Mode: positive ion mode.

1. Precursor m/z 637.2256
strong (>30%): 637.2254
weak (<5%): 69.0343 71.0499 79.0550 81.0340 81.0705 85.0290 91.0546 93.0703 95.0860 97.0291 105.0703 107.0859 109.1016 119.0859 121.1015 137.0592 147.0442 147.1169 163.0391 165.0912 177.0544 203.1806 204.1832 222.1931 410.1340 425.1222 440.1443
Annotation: Low-mass fragments fit 147.1169 C11H15+, 121.1015 C9H13+, 119.0859 C9H11+, 109.1016 C8H13+, 107.0859 C8H11+, 105.0703 C8H9+, 97.0291 C5H5O2+, 95.0860 C7H11+, 93.0703 C7H9+, 91.0546 C7H7+, 85.0290 C4H5O2+, 81.0705 C6H9+, 81.0340 C5H5O+. CE 27.5.

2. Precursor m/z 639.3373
strong (>30%): 81.0341 [C5H5O+] 193.1224 [C12H17O2+] 211.1328 [C12H19O3+] 639.3373 [C33H51O12+ (precursor)]
medium (5-30%): 55.0551 [C4H7+] 67.0550 [C5H7+] 69.0342 [C4H5O+] 79.0549 [C6H7+] 81.0705 [C6H9+] 83.0498 [C5H7O+] 83.0862 [C6H11+] 85.0291 [C4H5O2+] 91.0548 [C7H7+] 93.0704 [C7H9+] 95.0496 [C6H7O+] 97.0289 [C5H5O2+] 105.0703 [C8H9+] 109.0287 [C6H5O2+] 119.0858 [C9H11+] 131.0857 [C10H11+] 147.1168 [C11H15+] 157.1013 [C12H13+] 175.1117 [C12H15O+] 267.1592 [C15H23O4+] 285.1699 [C15H25O5+] 477.2846 [C27H41O7+] 495.2949 [C27H43O8+] 621.3278 [C33H49O11+ loss of H2O]
Annotation: Ion formula probably C33H51O12+. CE 27.5.

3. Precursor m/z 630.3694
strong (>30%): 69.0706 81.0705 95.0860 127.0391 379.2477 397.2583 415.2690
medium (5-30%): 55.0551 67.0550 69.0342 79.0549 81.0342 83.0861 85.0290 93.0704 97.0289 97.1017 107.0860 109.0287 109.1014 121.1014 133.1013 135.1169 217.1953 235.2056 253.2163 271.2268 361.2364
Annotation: Low-mass fragments fit 135.1169 C10H15+, 133.1013 C10H13+, 127.0391 C6H7O3+, 121.1014 C9H13+, 109.1014 C8H13+, 109.0287 C6H5O2+, 107.0860 C8H11+, 97.1017 C7H13+, 97.0289 C5H5O2+, 95.0860 C7H11+, 93.0704 C7H9+, 85.0290 C4H5O2+, 83.0861 C6H11+, 81.0705 C6H9+, 81.0342 C5H5O+, 79.0549 C6H7+. CE 27.5.

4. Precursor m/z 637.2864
strong (>30%): 315.1337 [C17H19N2O4+]
medium (5-30%): 255.1128 [C15H15N2O2+] 297.1232 [C17H17N2O3+]
weak (<5%): 140.0707 148.0757 168.0657 199.0865 225.1022 227.1176 269.1285 [C16H17N2O2+] 316.1380
Annotation: Ion formula probably C33H41N4O9+. CE 27.5.

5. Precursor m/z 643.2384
strong (>30%): 167.0703 [C9H11O3+] 181.0495 [C9H9O4+] 643.2382 [C33H39O13+ (precursor)]
medium (5-30%): 107.0495 [C7H7O+] 117.0701 [C9H9+] 123.0443 [C7H7O2+] 145.0648 [C10H9O+] 163.0390 [C9H7O3+] 173.0598 [C11H9O2+] 177.0546 [C10H9O3+] 205.0859 [C12H13O3+] 233.0804 [C13H13O4+] 235.0964 [C13H15O4+] 357.1332 [C20H21O6+] 385.1281 [C21H21O7+] 387.1442 [C21H23O7+] 417.1540 [C22H25O8+]
weak (<5%): 65.0394 85.0290 103.0546 115.0544 [C9H7+] 121.0652 124.0525 145.0284 [C9H5O2+] 149.0600 155.0603 171.0654 178.0583
Annotation: Likely formula C33H38O13 ([M+H]+, ion C33H39O13+). Likely class: Furanoid lignans. CE 27.5.

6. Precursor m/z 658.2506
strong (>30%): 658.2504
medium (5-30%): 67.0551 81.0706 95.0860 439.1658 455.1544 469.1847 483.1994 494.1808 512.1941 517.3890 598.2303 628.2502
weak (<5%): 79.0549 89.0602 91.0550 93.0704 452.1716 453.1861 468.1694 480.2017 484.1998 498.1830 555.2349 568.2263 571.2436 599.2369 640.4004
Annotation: Mass differences fit C2H4O2 to 598.2303, C6H10O4 to 512.1941. Low-mass fragments fit 95.0860 C7H11+, 93.0704 C7H9+, 89.0602 C4H9O2+. CE 27.5.

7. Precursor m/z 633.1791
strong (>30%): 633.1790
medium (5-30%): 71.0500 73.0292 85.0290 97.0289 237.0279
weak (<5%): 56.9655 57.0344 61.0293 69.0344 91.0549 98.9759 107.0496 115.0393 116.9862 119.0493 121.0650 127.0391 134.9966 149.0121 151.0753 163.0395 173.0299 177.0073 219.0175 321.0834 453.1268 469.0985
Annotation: Low-mass fragments fit 127.0391 C6H7O3+, 121.0650 C8H9O+, 115.0393 C5H7O3+, 107.0496 C7H7O+, 97.0289 C5H5O2+, 91.0549 C7H7+, 85.0290 C4H5O2+. CE 27.5.

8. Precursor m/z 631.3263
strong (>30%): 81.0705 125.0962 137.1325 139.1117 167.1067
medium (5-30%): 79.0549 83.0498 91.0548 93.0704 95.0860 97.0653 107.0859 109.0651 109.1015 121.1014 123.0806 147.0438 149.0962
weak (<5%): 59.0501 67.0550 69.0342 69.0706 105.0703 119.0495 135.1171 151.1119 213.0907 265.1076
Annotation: Tentative formulas, best first: C38H47O8+ (95% of fragment height). If right, neutral C38H46O8, [M+H]+. If C38H47O8+: fragments: 265.1076 C14H17O5+, 213.0907 C14H13O2+, 167.1067 C10H15O2+, 149.0962 C10H13O+, 147.0438 C9H7O2+, 139.1117 C9H15O+, 137.1325 C10H17+, 125.0962 C8H13O+, 123.0806 C8H11O+, 121.1014 C9H13+, 119.0495 C8H7O+, 109.1015 C8H13+, 109.0651 C7H9O+, 107.0859 C8H11+, 97.0653 C6H9O+, 95.0860 C7H11+, 93.0704 C7H9+, 91.0548 C7H7+, 83.0498 C5H7O+, 81.0705 C6H9+, 79.0549 C6H7+, 69.0342 C4H5O+, 67.0550 C5H7+. CE 27.5.

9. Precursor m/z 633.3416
strong (>30%): 81.0705 [C6H9+] 137.1325 [C10H17+]
medium (5-30%): 79.0549 [C6H7+] 95.0860 [C7H11+] 107.0859 [C8H11+] 135.1169 [C10H15+] 147.0440 [C9H7O2+] 163.0390 [C9H7O3+]
weak (<5%): 67.0551 [C5H7+] 82.0738 91.0547 93.0704 109.1015 119.0494 137.0234 [C7H5O3+] 151.1118 161.0600 165.0547 181.0496 229.0862 233.0443 [C12H9O5+] 283.0601 [C16H11O5+] 325.0698 343.0807 [C18H15O7+] 361.0923
Annotation: Ion formula probably C38H49O8+. CE 27.5.

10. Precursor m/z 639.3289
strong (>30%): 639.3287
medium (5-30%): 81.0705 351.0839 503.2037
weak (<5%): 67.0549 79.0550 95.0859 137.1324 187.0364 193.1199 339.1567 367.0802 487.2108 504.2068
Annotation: Tentative formulas, best first: C38H48NaO7+ (91% of fragment height). Low-mass fragments fit 95.0859 C7H11+, 81.0705 C6H9+, 67.0549 C5H7+. CE 27.5.

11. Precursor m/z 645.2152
strong (>30%): 167.0704 [C9H11O3+] 601.2255 [C29H38NaO12+ loss of CO2] 645.2150 [C30H38NaO14+ (precursor)]
medium (5-30%): 216.0756 [C11H13NaO3+•] 417.1544 [C22H25O8+]
weak (<5%): 70.0989 71.0498 79.0162 81.0706 [C6H9+] 85.0291 [C4H5O2+] 91.0547 107.0497 [C7H7O+] 107.0858 123.0443 [C7H7O2+] 127.0005 131.0494 137.0598 163.0390 [C9H7O3+] 176.0445 181.0498 [C9H9O4+] 185.0577 193.0861 201.0524 [C10H10NaO3+] 211.0970 [C11H15O4+] 227.0531 233.0803 [C13H13O4+] 271.0431 [C9H12NaO8+] 559.2103
Annotation: Ion formula probably C30H38NaO14+. CE 27.5.

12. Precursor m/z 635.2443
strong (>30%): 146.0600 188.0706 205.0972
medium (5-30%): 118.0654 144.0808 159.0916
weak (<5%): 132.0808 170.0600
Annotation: Tentative formulas, best first: C30H39N2O13+ (97% of fragment height). Low-mass fragments fit 159.0916 C10H11N2+, 144.0808 C10H10N+, 118.0654 C8H8N+. CE 27.5.

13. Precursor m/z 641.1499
strong (>30%): 145.0284 [C9H5O2+] 177.0546 [C10H9O3+]
medium (5-30%): 89.0391 [C7H5+] 117.0338 [C8H5O+] 149.0598 [C9H9O2+] 163.0390 [C9H7O3+] 303.0499 [C15H11O7+] 321.0969 [C16H17O7+]
weak (<5%): 81.0342 135.0442 317.0651 339.1073 [C16H19O8+]
Annotation: [M+H]+ of C31H28O15; a weak lead is Quercetin-3-O-(6"-feruloyl)-.beta.-galactopyranoside, COc1cc(C=CC(=O)OCC2OC(Oc3c(-c4ccc(O)c(O)c4)oc4cc(O)cc(O)c4c3=O)C(O)C(O)C2O)ccc1O or something close to it. Likely class: Flavonoids. CE 27.5.
Chance of each structure for C31H28O15 [M+H]+: Quercetin-3-O-(6"-feruloyl)-.beta.-galactopyranoside, COc1cc(C=CC(=O)OCC2OC(Oc3c(-c4ccc(O)c(O)c4)oc4cc(O)cc(O)c4c3=O)C(O)C(O)C2O)ccc1O (15%); something else (85%)

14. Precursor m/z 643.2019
strong (>30%): 107.0495 [C7H7O+] 119.0494 [C8H7O+] 147.0440 [C9H7O2+] 175.0390 [C10H7O3+] 207.0652 [C11H11O4+]
medium (5-30%): 91.0548 [C7H7+] 167.0704 [C9H11O3+] 181.0495 [C9H9O4+] 317.1019 [C17H17O6+] 417.1543 [C22H25O8+]
weak (<5%): 81.0705 85.0290 123.0442 145.0646 151.0389 [C8H7O3+] 163.0392 173.0599 [C11H9O2+] 179.0703 191.0701 193.0495 [C10H9O4+] 211.0598 [C10H11O5+] 365.1011 387.1430
Annotation: Ion formula probably C32H35O14+. CE 27.5.

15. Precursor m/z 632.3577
strong (>30%): 81.0705 [C6H9+] 109.1015 [C8H13+] 137.1325 [C10H17+] 151.1118 [C10H15O+]
medium (5-30%): 67.0550 [C5H7+] 79.0549 [C6H7+] 95.0861 [C7H11+] 107.0859 [C8H11+] 119.0495 [C8H7O+] 123.1170 [C9H15+] 147.0440 [C9H7O2+] 169.1224 [C10H17O2+] 213.0911 [C14H13O2+]
weak (<5%): 91.0548 93.0703 95.0496 107.0496 [C7H7O+] 109.0653 133.1013 267.1238 311.0913 329.1013
Annotation: Likely formula C38H46O7 ([M+NH4]+, ion C38H50NO7+). CE 27.5.

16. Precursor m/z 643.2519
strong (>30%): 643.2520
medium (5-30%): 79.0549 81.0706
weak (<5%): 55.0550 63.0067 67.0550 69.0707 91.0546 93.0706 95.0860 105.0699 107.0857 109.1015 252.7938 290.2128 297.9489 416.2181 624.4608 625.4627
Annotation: Low-mass fragments fit 109.1015 C8H13+, 107.0857 C8H11+, 105.0699 C8H9+, 95.0860 C7H11+, 91.0546 C7H7+, 79.0549 C6H7+. CE 27.5.

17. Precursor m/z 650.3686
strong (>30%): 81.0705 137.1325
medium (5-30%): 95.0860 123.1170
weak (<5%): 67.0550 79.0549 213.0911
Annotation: Tentative formulas, best first: C38H52NO8+ (92% of fragment height). If right, neutral C38H51NO8, [M+H]+. If C38H52NO8+: fragments: 213.0911 C14H13O2+, 137.1325 C10H17+, 123.1170 C9H15+, 95.0860 C7H11+, 81.0705 C6H9+, 79.0549 C6H7+. CE 27.5.

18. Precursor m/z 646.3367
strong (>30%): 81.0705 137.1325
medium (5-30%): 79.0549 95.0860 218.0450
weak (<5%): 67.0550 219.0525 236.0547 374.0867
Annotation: Tentative formulas, best first: C38H48NO8+ (84% of fragment height). Low-mass fragments fit 137.1325 C10H17+, 95.0860 C7H11+, 81.0705 C6H9+, 79.0549 C6H7+. CE 27.5.

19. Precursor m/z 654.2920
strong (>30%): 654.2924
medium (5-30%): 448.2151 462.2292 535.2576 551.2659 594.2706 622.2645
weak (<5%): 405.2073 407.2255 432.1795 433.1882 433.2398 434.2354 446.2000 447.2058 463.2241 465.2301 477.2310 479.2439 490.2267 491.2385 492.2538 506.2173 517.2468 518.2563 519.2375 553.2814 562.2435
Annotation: Tentative formulas, best first: C30H49NNaO11S+ (100% of fragment height). Mass differences fit C2H4O2 to 594.2706. CE 27.5.

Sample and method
Species named by the depositors: Michelia maudiae
Instrument: Q Exactive
Study: Reference metabolome of Michelia maudiae, several tissues, redundant spectra removed
